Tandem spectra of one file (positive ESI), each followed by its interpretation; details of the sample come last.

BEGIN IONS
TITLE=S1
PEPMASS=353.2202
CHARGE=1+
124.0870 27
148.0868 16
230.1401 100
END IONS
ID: No formula scored well. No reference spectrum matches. Retention 835 s.

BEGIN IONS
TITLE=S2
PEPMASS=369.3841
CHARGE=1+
324.3259 100 C21H42NO+ (C2H7N lost)
325.3297 10
369.3839 64 C23H49N2O+ precursor
END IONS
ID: Likely formula C23H48N2O ([M+H]+, ion C23H49N2O+). Estimated probability 0.77. Retention 834 s.
Candidates for C23H48N2O [M+H]+, with the chance of each: 0.41 Stearamidopropyl dimethylamine, CCCCCCCCCCCCCCCCCC(=O)NCCCN(C)C; 0.18 N-[3-(dimethylamino)propyl]-16-methylheptadecanamide, CC(C)CCCCCCCCCCCCCCC(=O)NCCCN(C)C; 0.08 N-[2-(dimethylamino)ethyl]-N-methyloctadecanamide, CCCCCCCCCCCCCCCCCC(=O)N(C)CCN(C)C; 0.08 N-[1-(dimethylamino)propan-2-yl]octadecanamide, CCCCCCCCCCCCCCCCCC(=O)NC(C)CN(C)C; 0.03 N-[3-(ethylamino)propyl]octadecanamide, CCCCCCCCCCCCCCCCCC(=O)NCCCNCC; 0.22 other

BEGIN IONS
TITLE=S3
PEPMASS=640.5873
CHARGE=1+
71.0861 5 C5H11+
255.2328 35 C16H31O2+
283.2350 7
283.2629 100 C18H35O2+
284.2650 6
311.2935 27 C20H39O2+
390.6993 4
563.1158 4
END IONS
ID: Best ion formula, uncertain: C39H78NO5+. Retention 834 s.

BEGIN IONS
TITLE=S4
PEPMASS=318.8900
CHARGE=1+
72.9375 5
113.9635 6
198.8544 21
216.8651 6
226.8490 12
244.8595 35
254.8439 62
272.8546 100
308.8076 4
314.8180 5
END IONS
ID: Likely inorganic or metal-containing ion. Estimated probability 0.80. Retention 839 s.

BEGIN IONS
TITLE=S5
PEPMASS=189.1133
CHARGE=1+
66.0341 2 C4H4N+
107.0604 27 C6H7N2+ (C4H6N2 lost)
121.9666 1
138.9926 19
148.0869 35 C8H10N3+ (C2H3N lost)
148.9773 7
149.0705 1
172.0867 11 C10H10N3+ (NH3 lost)
189.1137 100 C10H13N4+ precursor
END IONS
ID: Ion formula C10H13N4+; adduct and structure open. A better scan would help confirm this. Estimated probability 0.97. Retention 833 s.

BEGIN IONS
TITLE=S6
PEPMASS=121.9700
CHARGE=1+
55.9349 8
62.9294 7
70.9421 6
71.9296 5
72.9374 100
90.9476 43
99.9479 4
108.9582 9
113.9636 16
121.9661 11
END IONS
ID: Likely inorganic or metal-containing ion. Estimated probability 0.80. Retention 837 s.

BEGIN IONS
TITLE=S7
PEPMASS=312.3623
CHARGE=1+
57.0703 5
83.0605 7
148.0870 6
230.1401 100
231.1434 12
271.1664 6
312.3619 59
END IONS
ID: No formula scored well. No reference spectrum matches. Retention 836 s.

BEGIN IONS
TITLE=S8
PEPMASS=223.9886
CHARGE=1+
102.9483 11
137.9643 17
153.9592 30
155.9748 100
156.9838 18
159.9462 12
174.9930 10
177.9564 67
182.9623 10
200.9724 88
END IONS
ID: Likely inorganic or metal-containing ion. Estimated probability 0.80. Retention 833 s.

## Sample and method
Acquired on: Q Exactive
Method: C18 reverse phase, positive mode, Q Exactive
Run type: blank
Study: ONR Primary - Stool
